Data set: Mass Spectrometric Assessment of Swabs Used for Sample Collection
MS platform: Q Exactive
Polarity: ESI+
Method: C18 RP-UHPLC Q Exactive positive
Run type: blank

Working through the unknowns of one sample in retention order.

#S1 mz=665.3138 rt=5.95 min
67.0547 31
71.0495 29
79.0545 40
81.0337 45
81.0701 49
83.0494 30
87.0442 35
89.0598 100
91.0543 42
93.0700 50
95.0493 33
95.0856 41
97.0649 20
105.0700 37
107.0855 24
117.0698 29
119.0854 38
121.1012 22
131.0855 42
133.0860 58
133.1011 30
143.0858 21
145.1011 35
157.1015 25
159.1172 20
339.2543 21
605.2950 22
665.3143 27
Losses from the precursor: C2H4O2 to 605.2950. Low-mass fragments fit 159.1172 C12H15+, 157.1015 C12H13+, 145.1011 C11H13+, 143.0858 C11H11+, 131.0855 C10H11+, 121.1012 C9H13+, 119.0854 C9H11+, 117.0698 C9H9+, 107.0855 C8H11+, 105.0700 C8H9+, 97.0649 C6H9O+, 95.0856 C7H11+, 95.0493 C6H7O+, 93.0700 C7H9+, 91.0543 C7H7+, 89.0598 C4H9O2+, 87.0442 C4H7O2+, 83.0494 C5H7O+, 81.0701 C6H9+, 81.0337 C5H5O+, 79.0545 C6H7+, 71.0495 C4H7O+, 67.0547 C5H7+. Commonly read as 91.0543 (benzyl or tropylium), 89.0598 (polyethylene glycol unit), though other structures fit. Candidate ion formulas, none certain: C29H49N2O15+ 0.15; C34H49O13+ 0.12; C32H50NaO13+ 0.11. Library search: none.

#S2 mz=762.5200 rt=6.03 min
67.0546 2
71.0859 2
73.0287 1
79.0545 3
81.0338 4
81.0700 3
83.0493 2
85.1012 1
87.0442 5 C4H7O2+
89.0598 22 C4H9O2+
90.0631 1
91.0543 2
93.0702 1
95.0491 2
95.0855 3
105.0697 1
119.0855 1
129.0701 1
131.0705 1
131.0856 2
133.0861 12
177.1122 3
199.1694 100 C12H23O2+
200.1728 10
201.1753 1
243.1956 2
447.3482 1
Likely CCCCCCCCCC(=O)OCCOCCOCCOCCOCCOCCOCCOCCOCCOCCOCCOCCOCCO (C36H72O15, [M+NH4]+). Class: Fatty Acyls.
Structure candidates for C36H72O15 [M+NH4]+, most likely first: CCCCCCCCCC(=O)OCCOCCOCCOCCOCCOCCOCCOCCOCCOCCOCCOCCOCCO (0.71); something else (0.29)

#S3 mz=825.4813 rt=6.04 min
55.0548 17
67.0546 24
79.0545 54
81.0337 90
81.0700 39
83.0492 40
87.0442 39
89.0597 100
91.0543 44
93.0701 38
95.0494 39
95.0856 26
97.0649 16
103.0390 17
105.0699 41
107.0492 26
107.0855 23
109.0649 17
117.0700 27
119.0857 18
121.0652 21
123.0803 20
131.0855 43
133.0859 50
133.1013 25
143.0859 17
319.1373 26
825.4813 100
Low-mass fragments fit 143.0859 C11H11+, 131.0855 C10H11+, 121.0652 C8H9O+, 119.0857 C9H11+, 117.0700 C9H9+, 109.0649 C7H9O+, 107.0855 C8H11+, 107.0492 C7H7O+, 105.0699 C8H9+, 103.0390 C4H7O3+, 97.0649 C6H9O+, 95.0856 C7H11+, 95.0494 C6H7O+, 93.0701 C7H9+, 91.0543 C7H7+, 89.0597 C4H9O2+, 87.0442 C4H7O2+, 83.0492 C5H7O+, 81.0700 C6H9+, 81.0337 C5H5O+, 79.0545 C6H7+, 67.0546 C5H7+, 55.0548 C4H7+. Commonly read as 91.0543 (benzyl or tropylium), 89.0597 (polyethylene glycol unit), though other structures fit. Formula: undetermined. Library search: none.

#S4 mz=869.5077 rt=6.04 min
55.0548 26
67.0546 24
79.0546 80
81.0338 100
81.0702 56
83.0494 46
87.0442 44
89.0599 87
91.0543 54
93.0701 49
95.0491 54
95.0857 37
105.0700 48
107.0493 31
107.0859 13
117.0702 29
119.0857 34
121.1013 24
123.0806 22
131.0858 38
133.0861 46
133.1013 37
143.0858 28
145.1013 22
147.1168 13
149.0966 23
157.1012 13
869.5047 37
Low-mass fragments fit 157.1012 C12H13+, 149.0966 C10H13O+, 147.1168 C11H15+, 145.1013 C11H13+, 143.0858 C11H11+, 131.0858 C10H11+, 123.0806 C8H11O+, 121.1013 C9H13+, 119.0857 C9H11+, 117.0702 C9H9+, 107.0859 C8H11+, 107.0493 C7H7O+, 105.0700 C8H9+, 95.0857 C7H11+, 95.0491 C6H7O+, 93.0701 C7H9+, 91.0543 C7H7+, 89.0599 C4H9O2+, 87.0442 C4H7O2+, 83.0494 C5H7O+, 81.0702 C6H9+, 81.0338 C5H5O+, 79.0546 C6H7+, 67.0546 C5H7+, 55.0548 C4H7+. Commonly read as 91.0543 (benzyl or tropylium), 89.0599 (polyethylene glycol unit), though other structures fit. Formula: undetermined. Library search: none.

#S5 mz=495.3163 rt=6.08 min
57.0704 3
67.0546 2
71.0858 3
81.0701 4 C6H9+
85.1011 2
87.0442 2
89.0598 9 C4H9O2+
91.0542 2
93.0700 3
95.0491 3
95.0856 4 C7H11+
103.0390 8 C4H7O3+
105.0699 2
107.0857 2
109.1013 2
119.0856 3
133.0861 4
133.1009 3
175.1483 7 C13H19+
199.1694 100 C12H23O2+
200.1730 6
215.1792 2
227.2013 4
257.1749 4 C14H25O4+
315.1932 10
375.2147 14
435.2354 17
436.2382 2
C24H47O10+; most likely C24H46O10 as [M+H]+. No structure assigned.

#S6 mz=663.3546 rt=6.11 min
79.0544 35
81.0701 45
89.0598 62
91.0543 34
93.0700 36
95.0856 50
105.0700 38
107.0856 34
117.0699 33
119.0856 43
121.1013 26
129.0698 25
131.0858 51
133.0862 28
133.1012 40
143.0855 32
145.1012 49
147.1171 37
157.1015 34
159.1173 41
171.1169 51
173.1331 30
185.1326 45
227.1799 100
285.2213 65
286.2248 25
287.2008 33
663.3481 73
Low-mass fragments fit 173.1331 C13H17+, 171.1169 C13H15+, 159.1173 C12H15+, 157.1015 C12H13+, 147.1171 C11H15+, 145.1012 C11H13+, 143.0855 C11H11+, 131.0858 C10H11+, 129.0698 C10H9+, 121.1013 C9H13+, 119.0856 C9H11+, 117.0699 C9H9+, 107.0856 C8H11+, 105.0700 C8H9+, 95.0856 C7H11+, 93.0700 C7H9+, 91.0543 C7H7+, 89.0598 C4H9O2+, 81.0701 C6H9+, 79.0544 C6H7+. Commonly read as 91.0543 (benzyl or tropylium), 89.0598 (polyethylene glycol unit), though other structures fit. Candidate ion formulas, none certain: C27H55N2O16+ 0.17; C39H51O9+ 0.13. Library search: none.

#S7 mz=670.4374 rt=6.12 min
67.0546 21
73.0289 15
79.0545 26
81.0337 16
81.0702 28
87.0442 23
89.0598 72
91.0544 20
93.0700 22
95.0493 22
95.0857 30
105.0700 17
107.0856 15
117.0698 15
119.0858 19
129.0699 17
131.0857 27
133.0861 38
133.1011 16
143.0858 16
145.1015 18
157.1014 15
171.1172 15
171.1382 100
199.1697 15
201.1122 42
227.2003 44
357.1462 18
Candidate ion formulas, none certain: C32H64NO13+ 0.59. The first would be C32H60O13 as [M+NH4]+. Under C32H64NO13+: assigned ions: 227.2003 C14H27O2+, 201.1122 C10H17O4+, 199.1697 C12H23O2+, 171.1382 C10H19O2+, 171.1172 C13H15+, 157.1014 C12H13+, 145.1015 C11H13+, 143.0858 C11H11+, 131.0857 C10H11+, 129.0699 C10H9+, 119.0858 C9H11+, 117.0698 C9H9+, 107.0856 C8H11+, 105.0700 C8H9+, 95.0857 C7H11+, 95.0493 C6H7O+, 93.0700 C7H9+, 91.0544 C7H7+, 89.0598 C4H9O2+, 87.0442 C4H7O2+, 81.0702 C6H9+, 81.0337 C5H5O+, 79.0545 C6H7+, 73.0289 C3H5O2+, 67.0546 C5H7+. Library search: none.

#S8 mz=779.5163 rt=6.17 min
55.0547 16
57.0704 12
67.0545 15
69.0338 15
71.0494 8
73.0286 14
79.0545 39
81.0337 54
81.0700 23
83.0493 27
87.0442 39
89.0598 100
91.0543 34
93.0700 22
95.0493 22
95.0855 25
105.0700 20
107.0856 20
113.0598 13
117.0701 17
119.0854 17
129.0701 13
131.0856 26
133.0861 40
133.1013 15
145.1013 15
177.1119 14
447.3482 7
Low-mass fragments fit 145.1013 C11H13+, 131.0856 C10H11+, 129.0701 C10H9+, 119.0854 C9H11+, 117.0701 C9H9+, 113.0598 C6H9O2+, 107.0856 C8H11+, 105.0700 C8H9+, 95.0855 C7H11+, 95.0493 C6H7O+, 93.0700 C7H9+, 91.0543 C7H7+, 89.0598 C4H9O2+, 87.0442 C4H7O2+, 83.0493 C5H7O+, 81.0700 C6H9+, 81.0337 C5H5O+, 79.0545 C6H7+, 73.0286 C3H5O2+, 71.0494 C4H7O+, 69.0338 C4H5O+, 67.0545 C5H7+, 57.0704 C4H9+, 55.0547 C4H7+. Commonly read as 91.0543 (benzyl or tropylium), 89.0598 (polyethylene glycol unit), though other structures fit. Formula: undetermined. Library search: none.

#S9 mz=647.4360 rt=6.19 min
55.0548 6 C4H7+
57.0704 26 C4H9+
67.0546 6 C5H7+
71.0495 13 C4H7O+
71.0859 11 C5H11+
73.0287 20 C3H5O2+
73.0652 9 C4H9O+
79.0546 9 C6H7+
81.0337 10 C5H5O+
81.0702 10 C6H9+
83.0494 9 C5H7O+
85.1013 9 C6H13+
87.0442 30 C4H7O2+
89.0598 100 C4H9O2+
91.0543 7 C7H7+
93.0700 8 C7H9+
95.0492 6 C6H7O+
95.0856 12 C7H11+
105.0703 6 C8H9+
119.0856 6 C9H11+
131.0858 7 C10H11+
133.0861 45
171.1382 8 C10H19O2+
177.1127 11
227.1797 6 C17H23+
227.2013 22 C14H27O2+
447.3474 8
647.4336 43 C34H63O11+ precursor
Ion formula probably C34H63O11+.

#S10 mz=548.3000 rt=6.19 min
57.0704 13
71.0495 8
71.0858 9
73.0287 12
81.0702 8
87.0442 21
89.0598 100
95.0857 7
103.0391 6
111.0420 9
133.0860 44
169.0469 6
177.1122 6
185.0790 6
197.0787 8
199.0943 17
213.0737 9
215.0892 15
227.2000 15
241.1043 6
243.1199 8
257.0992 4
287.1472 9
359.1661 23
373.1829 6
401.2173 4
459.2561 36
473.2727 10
Low-mass fragments fit 103.0391 C4H7O3+, 95.0857 C7H11+, 89.0598 C4H9O2+, 87.0442 C4H7O2+, 81.0702 C6H9+, 73.0287 C3H5O2+, 71.0858 C5H11+, 71.0495 C4H7O+, 57.0704 C4H9+. Commonly read as 89.0598 (polyethylene glycol unit), though other structures fit. Formula: undetermined. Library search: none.

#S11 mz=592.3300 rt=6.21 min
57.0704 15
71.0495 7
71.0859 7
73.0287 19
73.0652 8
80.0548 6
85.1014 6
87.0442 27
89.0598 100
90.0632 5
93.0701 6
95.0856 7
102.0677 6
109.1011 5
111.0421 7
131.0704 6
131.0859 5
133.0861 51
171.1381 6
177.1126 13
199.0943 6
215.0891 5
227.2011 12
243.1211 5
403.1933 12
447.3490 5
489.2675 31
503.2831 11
Low-mass fragments fit 171.1381 C10H19O2+, 131.0859 C10H11+, 131.0704 C6H11O3+, 109.1011 C8H13+, 95.0856 C7H11+, 93.0701 C7H9+, 89.0598 C4H9O2+, 87.0442 C4H7O2+, 85.1014 C6H13+, 73.0652 C4H9O+, 73.0287 C3H5O2+, 71.0859 C5H11+, 71.0495 C4H7O+, 57.0704 C4H9+. Commonly read as 89.0598 (polyethylene glycol unit), though other structures fit. Candidate ion formulas, none certain: C32H50NO7S+ 0.31. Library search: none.

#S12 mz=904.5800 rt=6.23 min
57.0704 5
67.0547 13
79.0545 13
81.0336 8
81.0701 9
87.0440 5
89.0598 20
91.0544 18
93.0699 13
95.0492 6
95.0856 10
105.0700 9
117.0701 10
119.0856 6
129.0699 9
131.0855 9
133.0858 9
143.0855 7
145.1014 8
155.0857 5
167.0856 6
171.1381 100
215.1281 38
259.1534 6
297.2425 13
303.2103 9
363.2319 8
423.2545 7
Low-mass fragments fit 171.1381 C10H19O2+, 145.1014 C11H13+, 143.0855 C11H11+, 131.0855 C10H11+, 129.0699 C10H9+, 119.0856 C9H11+, 117.0701 C9H9+, 105.0700 C8H9+, 95.0856 C7H11+, 95.0492 C6H7O+, 93.0699 C7H9+, 91.0544 C7H7+, 89.0598 C4H9O2+, 87.0440 C4H7O2+, 81.0701 C6H9+, 81.0336 C5H5O+, 79.0545 C6H7+, 67.0547 C5H7+, 57.0704 C4H9+. Commonly read as 91.0544 (benzyl or tropylium), 89.0598 (polyethylene glycol unit), though other structures fit. Formula: undetermined. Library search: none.

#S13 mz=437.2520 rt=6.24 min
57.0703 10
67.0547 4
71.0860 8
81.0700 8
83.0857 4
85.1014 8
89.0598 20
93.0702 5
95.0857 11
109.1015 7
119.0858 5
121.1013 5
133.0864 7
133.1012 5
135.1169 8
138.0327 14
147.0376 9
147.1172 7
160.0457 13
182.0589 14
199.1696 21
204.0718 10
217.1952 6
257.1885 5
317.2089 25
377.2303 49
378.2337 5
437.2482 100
Losses from the precursor: C2H4O2 to 377.2303, C6H12O6 to 257.1885. Low-mass fragments fit 147.1172 C11H15+, 135.1169 C10H15+, 121.1013 C9H13+, 119.0858 C9H11+, 109.1015 C8H13+, 95.0857 C7H11+, 93.0702 C7H9+, 89.0598 C4H9O2+, 85.1014 C6H13+, 83.0857 C6H11+, 81.0700 C6H9+, 71.0860 C5H11+, 67.0547 C5H7+, 57.0703 C4H9+. Commonly read as 89.0598 (polyethylene glycol unit), though other structures fit. Formula: undetermined. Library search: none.

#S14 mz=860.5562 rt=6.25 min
57.0704 5 C4H9+
67.0548 3
73.0288 3
79.0545 3
81.0336 4 C5H5O+
81.0701 4
83.0492 3
87.0442 4 C4H7O2+
89.0598 12 C4H9O2+
91.0540 3
93.0700 3
95.0855 2
97.1012 3
105.0701 3
107.0855 2
109.1013 2
117.0699 2
125.0961 3
131.0860 3
133.0861 7
145.1013 2
171.1381 100 C10H19O2+
172.1416 4
197.1172 2
215.1282 40 C11H19O4+
259.1535 5 C13H23O5+
297.2424 9 C18H33O3+
303.1805 2
Ion formula probably C39H83NNaO17+. Another ion of the same compound would help confirm this.

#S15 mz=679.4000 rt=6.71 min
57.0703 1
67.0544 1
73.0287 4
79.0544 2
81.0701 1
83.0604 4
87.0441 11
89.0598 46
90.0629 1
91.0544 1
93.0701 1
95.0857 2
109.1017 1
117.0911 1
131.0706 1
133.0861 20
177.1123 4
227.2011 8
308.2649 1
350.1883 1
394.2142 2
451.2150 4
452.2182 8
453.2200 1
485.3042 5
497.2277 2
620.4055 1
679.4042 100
Low-mass fragments fit 89.0598 C4H9O2+, 87.0441 C4H7O2+, 83.0604 C4H7N2+, 73.0287 C3H5O2+. Commonly read as 89.0598 (polyethylene glycol unit), though other structures fit. Formula: undetermined. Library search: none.

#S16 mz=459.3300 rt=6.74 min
87.0443 1 C4H7O2+
89.0599 11 C4H9O2+
133.0860 5
177.1128 1
459.3299 100 C23H48NaO7+ precursor
[M+Na]+ of C23H48O7; a weak lead is CCCCCCCCCCCOCCOCCOCCOCCOCCOCCO or something close to it. Another ion of the same compound would help confirm this.

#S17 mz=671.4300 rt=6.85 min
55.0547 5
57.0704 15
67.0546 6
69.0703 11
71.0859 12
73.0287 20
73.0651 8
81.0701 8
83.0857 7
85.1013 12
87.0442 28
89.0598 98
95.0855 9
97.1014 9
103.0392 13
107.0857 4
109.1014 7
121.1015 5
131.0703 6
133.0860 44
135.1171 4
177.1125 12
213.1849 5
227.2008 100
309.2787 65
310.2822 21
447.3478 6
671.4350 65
Low-mass fragments fit 131.0703 C6H11O3+, 109.1014 C8H13+, 103.0392 C4H7O3+, 97.1014 C7H13+, 95.0855 C7H11+, 89.0598 C4H9O2+, 87.0442 C4H7O2+, 85.1013 C6H13+, 83.0857 C6H11+, 81.0701 C6H9+, 73.0651 C4H9O+, 73.0287 C3H5O2+, 71.0859 C5H11+, 69.0703 C5H9+, 67.0546 C5H7+, 57.0704 C4H9+, 55.0547 C4H7+. Commonly read as 89.0598 (polyethylene glycol unit), though other structures fit. Formula: undetermined. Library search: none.

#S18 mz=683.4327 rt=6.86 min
57.0705 14 C4H9+
67.0547 9 C5H7+
71.0859 14 C5H11+
73.0287 27 C3H5O2+
73.0651 8 C4H9O+
79.0546 6 C6H7+
80.0547 7
81.0703 11 C6H9+
85.1013 8 C6H13+
87.0442 30 C4H7O2+
89.0598 100 C4H9O2+
95.0859 14 C7H11+
99.0442 35 C5H7O2+
103.0392 10 C4H7O3+
109.1014 6 C8H13+
115.0751 13 C6H11O2+
133.0860 50
133.1014 6
171.1382 18 C10H19O2+
177.1123 15
187.1334 7 C10H19O3+
199.1697 16 C12H23O2+
213.1487 10 C12H21O3+
225.2214 10 C15H29O+
227.2009 21 C14H27O2+
297.2420 36 C18H33O3+
309.2785 11 C20H37O2+
683.4357 46 C35H64NaO11+ precursor
Ion formula probably C35H64NaO11+. Another ion of the same compound would help confirm this.

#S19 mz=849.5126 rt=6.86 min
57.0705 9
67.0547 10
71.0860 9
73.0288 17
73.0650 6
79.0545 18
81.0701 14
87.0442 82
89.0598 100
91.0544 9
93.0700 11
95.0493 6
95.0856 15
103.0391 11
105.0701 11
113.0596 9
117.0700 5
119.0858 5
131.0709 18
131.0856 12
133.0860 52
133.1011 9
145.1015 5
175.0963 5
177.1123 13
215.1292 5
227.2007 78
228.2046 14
Low-mass fragments fit 131.0856 C10H11+, 131.0709 C6H11O3+, 105.0701 C8H9+, 103.0391 C4H7O3+, 95.0856 C7H11+, 95.0493 C6H7O+, 93.0700 C7H9+, 91.0544 C7H7+, 89.0598 C4H9O2+, 87.0442 C4H7O2+, 81.0701 C6H9+, 79.0545 C6H7+, 73.0650 C4H9O+, 73.0288 C3H5O2+, 71.0860 C5H11+, 67.0547 C5H7+, 57.0705 C4H9+. Commonly read as 89.0598 (polyethylene glycol unit), though other structures fit. Formula: undetermined. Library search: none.
